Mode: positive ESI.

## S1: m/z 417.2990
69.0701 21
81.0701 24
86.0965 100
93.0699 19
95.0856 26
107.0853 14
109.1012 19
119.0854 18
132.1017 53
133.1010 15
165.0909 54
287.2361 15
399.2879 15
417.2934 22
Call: Neutral losses: H2O to 399.2879. By mass alone: 133.1010 C10H13+, 119.0854 C9H11+, 109.1012 C8H13+, 107.0853 C8H11+, 95.0856 C7H11+, 93.0699 C7H9+, 86.0965 C5H12N+, 81.0701 C6H9+, 69.0701 C5H9+. No formula scored well. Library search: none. tR 337 s.

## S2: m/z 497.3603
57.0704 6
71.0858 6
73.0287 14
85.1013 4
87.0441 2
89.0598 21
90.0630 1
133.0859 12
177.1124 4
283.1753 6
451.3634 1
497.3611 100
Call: Likely formula C30H50O4 ([M+Na]+, ion C30H50NaO4+). Another ion of the same compound would help confirm this. tR 337 s.
Peaks:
57.0704: C4H9+
71.0858: C5H11+
73.0287: C3H5O2+
85.1013: C6H13+
87.0441: C4H7O2+
497.3611: C30H50NaO4+ (precursor)

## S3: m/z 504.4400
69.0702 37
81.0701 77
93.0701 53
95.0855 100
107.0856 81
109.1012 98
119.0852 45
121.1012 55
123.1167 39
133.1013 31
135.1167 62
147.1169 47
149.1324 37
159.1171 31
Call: Likely formula C32H54O3 ([M+NH4]+, ion C32H58NO3+). tR 337 s.
Peaks:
69.0702: C5H9+
81.0701: C6H9+
93.0701: C7H9+
95.0855: C7H11+
107.0856: C8H11+
109.1012: C8H13+
119.0852: C9H11+
121.1012: C9H13+
123.1167: C9H15+
133.1013: C10H13+
135.1167: C10H15+
147.1169: C11H15+
149.1324: C11H17+
159.1171: C12H15+

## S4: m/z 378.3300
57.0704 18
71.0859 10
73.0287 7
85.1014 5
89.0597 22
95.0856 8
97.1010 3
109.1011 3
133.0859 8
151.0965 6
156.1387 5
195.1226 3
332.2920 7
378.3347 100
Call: Best ion formula, uncertain: C21H45O5+. The selected precursor is its M+1 isotope peak. tR 337 s.

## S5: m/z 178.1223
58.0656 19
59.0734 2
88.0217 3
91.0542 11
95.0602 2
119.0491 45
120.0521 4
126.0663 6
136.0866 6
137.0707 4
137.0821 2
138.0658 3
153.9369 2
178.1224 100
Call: Likely formula C11H15NO ([M+H]+, ion C11H16NO+). This scan alone may not settle the call. tR 338 s.
Peaks:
58.0656: C3H8N+
91.0542: C7H7+ loss of C4H9NO
119.0491: C8H7O+ loss of C3H9N
178.1224: C11H16NO+ (precursor)

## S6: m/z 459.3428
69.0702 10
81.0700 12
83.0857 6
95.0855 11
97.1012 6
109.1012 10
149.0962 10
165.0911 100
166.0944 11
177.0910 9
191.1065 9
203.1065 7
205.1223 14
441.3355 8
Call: Likely formula C29H46O4 ([M+H]+, ion C29H47O4+). Likely class: Prenol lipids. tR 338 s.
Peaks:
69.0702: C5H9+
81.0700: C6H9+
83.0857: C6H11+
95.0855: C7H11+
97.1012: C7H13+
109.1012: C8H13+
149.0962: C10H13O+
165.0911: C10H13O2+
177.0910: C11H13O2+
191.1065: C12H15O2+
203.1065: C13H15O2+
205.1223: C13H17O2+
441.3355: C29H45O3+ loss of H2O
Chance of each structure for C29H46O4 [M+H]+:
CC(=CCCC(C)CCCC(C)CCCC1(C)CCc2c(C)c(O)c(C)c(C)c2O1)C(=O)O (in silico), p=9%
Cc1c(C)c2c(c(C=O)c1O)CCC(C)(C(=O)CCC(C)CCCC(C)CCCC(C)C)O2, p=7%
Cc1c(C)c2c(c(C)c1OCCCCC(=O)O)CCC(C)(C=CCC(C)CCCC(C)C)O2, p=4%
something else, p=80%

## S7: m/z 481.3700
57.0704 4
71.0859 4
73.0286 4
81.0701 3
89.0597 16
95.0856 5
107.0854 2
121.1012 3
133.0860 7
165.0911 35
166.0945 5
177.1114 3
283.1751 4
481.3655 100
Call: By mass alone: 121.1012 C9H13+, 107.0854 C8H11+, 95.0856 C7H11+, 89.0597 C4H9O2+, 81.0701 C6H9+, 73.0286 C3H5O2+, 71.0859 C5H11+, 57.0704 C4H9+. Tentative formulas, best first: C25H53O8+ 0.09. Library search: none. tR 338 s.

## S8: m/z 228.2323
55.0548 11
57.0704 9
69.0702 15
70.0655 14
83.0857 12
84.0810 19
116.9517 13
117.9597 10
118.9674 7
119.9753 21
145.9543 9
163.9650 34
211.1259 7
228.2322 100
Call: Best ion formula, uncertain: C14H30NO+. This scan alone may not settle the call. tR 339 s.

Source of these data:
Organism or sample type: Mus musculus
Instrument: Q Exactive
Preparation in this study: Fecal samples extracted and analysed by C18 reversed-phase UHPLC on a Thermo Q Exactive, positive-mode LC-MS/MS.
Strain: C57BL/6N
Material: feces
Time: before sleep disruption
Medium: high-fat diet
Treatment: control (no sleep disruption)
Method: C18 RP UHPLC, Q Exactive, positive mode
Latitude and longitude as deposited: 42.06 N, 87.67 W
Title: ONR MouseStudy
Keywords: Sleep Disruption
Accession: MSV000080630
